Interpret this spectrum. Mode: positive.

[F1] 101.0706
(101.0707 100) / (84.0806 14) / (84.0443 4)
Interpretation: C4H9N2O+; most likely C4H8N2O as [M+H]+. No structure assigned. tR 582 s.

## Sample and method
Sample origin: Homo sapiens
Instrument: Q Exactive
Method: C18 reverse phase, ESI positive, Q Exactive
Material: tooth powder
Extract: methanol-water (1:1)
Clinical group: no disease reported
Data set: phase2 1000 teeth
